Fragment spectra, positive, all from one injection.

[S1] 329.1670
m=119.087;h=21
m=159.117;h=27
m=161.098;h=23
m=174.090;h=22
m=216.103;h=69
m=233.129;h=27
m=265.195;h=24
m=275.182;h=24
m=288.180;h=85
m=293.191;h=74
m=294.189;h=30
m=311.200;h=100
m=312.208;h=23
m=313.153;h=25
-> Mass differences fit HCl to 293.191. Low-mass fragments fit 159.117 C12H15+. Formula: undetermined. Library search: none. Observed at 189 s.

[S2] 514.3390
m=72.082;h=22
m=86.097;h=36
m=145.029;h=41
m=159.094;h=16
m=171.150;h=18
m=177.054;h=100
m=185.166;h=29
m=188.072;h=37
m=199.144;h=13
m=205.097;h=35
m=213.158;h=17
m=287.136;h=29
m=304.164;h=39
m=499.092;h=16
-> Low-mass fragments fit 171.150 C9H19N2O+, 86.097 C5H12N+. Often a marker: 86.097 (leucine or isoleucine immonium); isomers are possible. Formula: undetermined. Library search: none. Observed at 189 s.

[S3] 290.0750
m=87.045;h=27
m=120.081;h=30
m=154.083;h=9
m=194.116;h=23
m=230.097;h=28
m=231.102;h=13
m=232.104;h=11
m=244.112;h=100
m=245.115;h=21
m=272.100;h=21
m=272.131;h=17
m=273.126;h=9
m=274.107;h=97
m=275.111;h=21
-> Low-mass fragments fit 87.045 C4H7O2+. Formula: undetermined. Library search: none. Observed at 190 s.

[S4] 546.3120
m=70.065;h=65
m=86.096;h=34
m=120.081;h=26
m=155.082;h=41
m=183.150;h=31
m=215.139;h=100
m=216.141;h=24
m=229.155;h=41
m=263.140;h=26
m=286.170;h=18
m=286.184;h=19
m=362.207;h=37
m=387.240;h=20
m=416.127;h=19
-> Low-mass fragments fit 155.082 C7H11N2O2+, 120.081 C8H10N+, 86.096 C5H12N+, 70.065 C4H8N+. Often a marker: 120.081 (phenylalanine immonium), 86.096 (leucine or isoleucine immonium), 70.065 (proline immonium); isomers are possible. Formula: undetermined. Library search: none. Observed at 190 s.

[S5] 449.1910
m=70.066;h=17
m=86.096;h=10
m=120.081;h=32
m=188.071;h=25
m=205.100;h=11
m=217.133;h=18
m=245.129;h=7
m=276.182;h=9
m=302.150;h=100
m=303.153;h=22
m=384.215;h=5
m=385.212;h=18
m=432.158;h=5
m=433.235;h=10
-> Low-mass fragments fit 120.081 C8H10N+, 86.096 C5H12N+. Often a marker: 120.081 (phenylalanine immonium); isomers are possible. Formula: undetermined. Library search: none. Observed at 190 s.

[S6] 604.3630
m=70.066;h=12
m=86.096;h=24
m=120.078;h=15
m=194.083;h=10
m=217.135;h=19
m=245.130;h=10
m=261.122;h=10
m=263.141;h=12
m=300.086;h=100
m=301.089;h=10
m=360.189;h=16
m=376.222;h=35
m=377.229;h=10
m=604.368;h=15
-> Low-mass fragments fit 86.096 C5H12N+. Often a marker: 86.096 (leucine or isoleucine immonium); isomers are possible. Formula: undetermined. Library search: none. Observed at 190 s.

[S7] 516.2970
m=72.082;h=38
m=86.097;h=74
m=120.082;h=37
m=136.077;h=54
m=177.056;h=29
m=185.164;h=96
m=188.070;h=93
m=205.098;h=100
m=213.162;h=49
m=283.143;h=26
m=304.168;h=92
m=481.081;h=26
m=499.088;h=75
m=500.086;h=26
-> Low-mass fragments fit 86.097 C5H12N+. Often a marker: 86.097 (leucine or isoleucine immonium); isomers are possible. Formula: undetermined. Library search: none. Observed at 190 s.

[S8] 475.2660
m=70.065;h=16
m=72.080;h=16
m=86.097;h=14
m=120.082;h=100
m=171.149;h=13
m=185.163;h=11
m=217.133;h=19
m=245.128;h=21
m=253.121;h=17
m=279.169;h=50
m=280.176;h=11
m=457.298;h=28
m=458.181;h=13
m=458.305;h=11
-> Low-mass fragments fit 120.082 C8H10N+, 86.097 C5H12N+, 72.080 C4H10N+, 70.065 C4H8N+. Often a marker: 120.082 (phenylalanine immonium), 70.065 (proline immonium); isomers are possible. Formula: undetermined. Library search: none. Observed at 190 s.

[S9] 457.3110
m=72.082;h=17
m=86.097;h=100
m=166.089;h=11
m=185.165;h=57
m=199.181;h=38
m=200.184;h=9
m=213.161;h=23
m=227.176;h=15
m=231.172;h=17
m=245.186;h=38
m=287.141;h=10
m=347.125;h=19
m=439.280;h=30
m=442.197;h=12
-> Low-mass fragments fit 86.097 C5H12N+. Often a marker: 86.097 (leucine or isoleucine immonium); isomers are possible. Tentative formulas, best first: C24H45N2O4S+ (score 0.12, explains 53%). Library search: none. Observed at 191 s.

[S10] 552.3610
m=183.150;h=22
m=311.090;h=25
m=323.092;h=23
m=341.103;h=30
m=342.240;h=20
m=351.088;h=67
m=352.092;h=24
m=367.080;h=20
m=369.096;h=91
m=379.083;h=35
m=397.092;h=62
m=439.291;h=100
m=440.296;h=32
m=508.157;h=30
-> Formula: undetermined. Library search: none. Observed at 191 s.

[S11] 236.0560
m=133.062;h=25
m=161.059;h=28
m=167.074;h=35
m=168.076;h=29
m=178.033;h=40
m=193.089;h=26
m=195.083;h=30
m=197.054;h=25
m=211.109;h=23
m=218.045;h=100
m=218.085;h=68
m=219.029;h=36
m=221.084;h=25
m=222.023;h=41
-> Ion formula probably C11H10NO5+. Observed at 191 s.

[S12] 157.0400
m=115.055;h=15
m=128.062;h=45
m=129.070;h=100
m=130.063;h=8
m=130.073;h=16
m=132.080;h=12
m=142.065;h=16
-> Formula: undetermined. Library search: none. Observed at 193 s.

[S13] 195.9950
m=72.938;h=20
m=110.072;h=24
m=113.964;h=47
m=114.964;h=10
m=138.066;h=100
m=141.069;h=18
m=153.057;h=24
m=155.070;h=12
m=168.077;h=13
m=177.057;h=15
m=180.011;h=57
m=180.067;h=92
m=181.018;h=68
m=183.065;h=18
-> Formula: undetermined. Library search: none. Observed at 193 s.

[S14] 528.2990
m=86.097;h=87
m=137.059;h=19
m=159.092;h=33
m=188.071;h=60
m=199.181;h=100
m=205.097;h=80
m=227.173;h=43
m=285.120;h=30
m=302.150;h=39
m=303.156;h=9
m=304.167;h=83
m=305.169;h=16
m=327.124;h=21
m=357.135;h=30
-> Low-mass fragments fit 159.092 C10H11N2+, 86.097 C5H12N+. Often a marker: 159.092 (tryptophan immonium), 86.097 (leucine or isoleucine immonium); isomers are possible. Formula: undetermined. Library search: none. Observed at 193 s.

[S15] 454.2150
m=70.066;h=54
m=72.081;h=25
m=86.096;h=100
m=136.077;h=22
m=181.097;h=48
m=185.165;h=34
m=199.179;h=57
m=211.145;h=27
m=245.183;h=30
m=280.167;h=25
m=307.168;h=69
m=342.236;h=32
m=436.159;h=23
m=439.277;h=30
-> Low-mass fragments fit 86.096 C5H12N+, 72.081 C4H10N+, 70.066 C4H8N+. Often a marker: 86.096 (leucine or isoleucine immonium), 70.066 (proline immonium); isomers are possible. Formula: undetermined. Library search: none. Observed at 193 s.

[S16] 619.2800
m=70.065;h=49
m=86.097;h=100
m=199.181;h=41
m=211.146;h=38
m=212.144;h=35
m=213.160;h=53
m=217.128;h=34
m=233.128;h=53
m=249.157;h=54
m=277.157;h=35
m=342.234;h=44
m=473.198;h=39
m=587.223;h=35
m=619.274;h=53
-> Low-mass fragments fit 86.097 C5H12N+, 70.065 C4H8N+. Often a marker: 86.097 (leucine or isoleucine immonium), 70.065 (proline immonium); isomers are possible. Formula: undetermined. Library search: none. Observed at 194 s.

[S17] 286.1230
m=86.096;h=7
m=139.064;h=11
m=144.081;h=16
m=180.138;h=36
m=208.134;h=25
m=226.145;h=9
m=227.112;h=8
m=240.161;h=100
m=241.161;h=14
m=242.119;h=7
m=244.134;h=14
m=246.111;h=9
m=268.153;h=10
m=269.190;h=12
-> Low-mass fragments fit 86.096 C5H12N+. Formula: undetermined. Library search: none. Observed at 194 s.

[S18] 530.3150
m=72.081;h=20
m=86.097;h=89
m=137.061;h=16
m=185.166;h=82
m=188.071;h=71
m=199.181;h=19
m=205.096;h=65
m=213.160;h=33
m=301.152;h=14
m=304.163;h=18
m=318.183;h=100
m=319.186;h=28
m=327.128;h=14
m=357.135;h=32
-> Low-mass fragments fit 86.097 C5H12N+, 72.081 C4H10N+. Often a marker: 86.097 (leucine or isoleucine immonium); isomers are possible. Formula: undetermined. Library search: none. Observed at 195 s.

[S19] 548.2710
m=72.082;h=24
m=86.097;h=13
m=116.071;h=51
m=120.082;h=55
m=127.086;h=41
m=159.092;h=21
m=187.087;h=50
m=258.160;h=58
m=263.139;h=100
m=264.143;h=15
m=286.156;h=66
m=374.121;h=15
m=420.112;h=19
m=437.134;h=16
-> Low-mass fragments fit 159.092 C10H11N2+, 120.082 C8H10N+, 116.071 C5H10NO2+, 86.097 C5H12N+. Often a marker: 159.092 (tryptophan immonium), 120.082 (phenylalanine immonium); isomers are possible. Formula: undetermined. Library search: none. Observed at 195 s.

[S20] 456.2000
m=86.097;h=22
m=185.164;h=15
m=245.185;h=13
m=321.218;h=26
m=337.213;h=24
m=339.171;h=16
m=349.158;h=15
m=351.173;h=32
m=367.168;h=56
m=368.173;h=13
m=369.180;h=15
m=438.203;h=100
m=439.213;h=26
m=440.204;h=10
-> Low-mass fragments fit 86.097 C5H12N+. Often a marker: 86.097 (leucine or isoleucine immonium); isomers are possible. Formula: undetermined. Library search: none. Observed at 195 s.

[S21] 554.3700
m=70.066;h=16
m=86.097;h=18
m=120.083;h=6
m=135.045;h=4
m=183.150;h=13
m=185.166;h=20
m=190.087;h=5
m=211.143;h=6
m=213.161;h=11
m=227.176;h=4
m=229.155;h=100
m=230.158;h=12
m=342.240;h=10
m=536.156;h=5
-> Low-mass fragments fit 86.097 C5H12N+, 70.066 C4H8N+. Often a marker: 86.097 (leucine or isoleucine immonium), 70.066 (proline immonium); isomers are possible. Formula: undetermined. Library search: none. Observed at 195 s.

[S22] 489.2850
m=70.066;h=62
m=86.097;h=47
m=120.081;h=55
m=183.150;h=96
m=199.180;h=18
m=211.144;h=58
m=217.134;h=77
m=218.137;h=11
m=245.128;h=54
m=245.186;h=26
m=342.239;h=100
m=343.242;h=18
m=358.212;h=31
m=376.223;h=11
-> Low-mass fragments fit 120.081 C8H10N+, 86.097 C5H12N+, 70.066 C4H8N+. Often a marker: 120.081 (phenylalanine immonium), 86.097 (leucine or isoleucine immonium), 70.066 (proline immonium); isomers are possible. Formula: undetermined. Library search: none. Observed at 196 s.

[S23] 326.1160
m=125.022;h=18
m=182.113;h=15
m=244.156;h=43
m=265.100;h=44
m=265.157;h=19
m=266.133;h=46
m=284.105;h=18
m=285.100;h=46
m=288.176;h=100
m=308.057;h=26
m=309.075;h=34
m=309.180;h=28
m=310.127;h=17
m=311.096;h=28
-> Mass differences fit C2H2O to 284.105. Formula: undetermined. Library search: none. Observed at 196 s.

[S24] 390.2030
m=70.065;h=22 [C4H8N+]
m=120.082;h=27
m=146.117;h=7 [C7H16NO2+]
m=169.132;h=4
m=194.118;h=4
m=217.135;h=18 [C13H17N2O+ (C7H11NO4 lost)]
m=243.170;h=100 [C12H23N2O3+ (C8H5NO2 lost)]
m=244.175;h=12
m=245.128;h=5 [C14H17N2O2+ (C6H11NO3 lost)]
m=291.169;h=12
m=360.146;h=4
m=372.072;h=4
m=373.124;h=9
m=373.211;h=4
-> Ion formula probably C20H28N3O5+. Observed at 197 s.

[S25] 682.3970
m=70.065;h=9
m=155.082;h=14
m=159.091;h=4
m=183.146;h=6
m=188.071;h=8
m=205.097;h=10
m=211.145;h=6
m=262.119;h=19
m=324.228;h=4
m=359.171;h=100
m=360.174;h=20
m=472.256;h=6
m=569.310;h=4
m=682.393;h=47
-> Low-mass fragments fit 155.082 C7H11N2O2+, 70.065 C4H8N+. Formula: undetermined. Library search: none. Observed at 197 s.

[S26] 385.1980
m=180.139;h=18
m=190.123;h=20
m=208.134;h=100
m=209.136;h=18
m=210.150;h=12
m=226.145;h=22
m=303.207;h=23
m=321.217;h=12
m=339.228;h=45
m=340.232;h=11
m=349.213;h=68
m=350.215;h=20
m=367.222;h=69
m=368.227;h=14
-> Formula: undetermined. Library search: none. Observed at 198 s.

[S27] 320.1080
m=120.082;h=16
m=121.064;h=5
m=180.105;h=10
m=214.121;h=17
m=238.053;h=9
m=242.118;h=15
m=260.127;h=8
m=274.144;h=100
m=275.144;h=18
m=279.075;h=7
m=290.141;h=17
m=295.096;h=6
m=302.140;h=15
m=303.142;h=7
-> Low-mass fragments fit 120.082 C8H10N+. Often a marker: 120.082 (phenylalanine immonium); isomers are possible. Formula: undetermined. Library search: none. Observed at 198 s.

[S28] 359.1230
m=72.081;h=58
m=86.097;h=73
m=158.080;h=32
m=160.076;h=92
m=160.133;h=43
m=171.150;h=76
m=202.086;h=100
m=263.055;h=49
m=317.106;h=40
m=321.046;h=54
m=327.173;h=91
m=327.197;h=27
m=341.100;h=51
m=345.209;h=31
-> Low-mass fragments fit 171.150 C9H19N2O+, 86.097 C5H12N+, 72.081 C4H10N+. Often a marker: 86.097 (leucine or isoleucine immonium); isomers are possible. Formula: undetermined. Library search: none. Observed at 199 s.

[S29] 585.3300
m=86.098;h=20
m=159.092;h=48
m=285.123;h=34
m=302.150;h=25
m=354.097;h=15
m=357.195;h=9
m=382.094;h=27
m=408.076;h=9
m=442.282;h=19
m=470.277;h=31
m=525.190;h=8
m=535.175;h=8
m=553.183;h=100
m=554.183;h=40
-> Low-mass fragments fit 159.092 C10H11N2+. Often a marker: 159.092 (tryptophan immonium); isomers are possible. Formula: undetermined. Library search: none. Observed at 199 s.

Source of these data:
Species: Lecanicillium psalliotae
Acquired on: Xevo TQ MS
Strain: H35
Medium: oats
Title: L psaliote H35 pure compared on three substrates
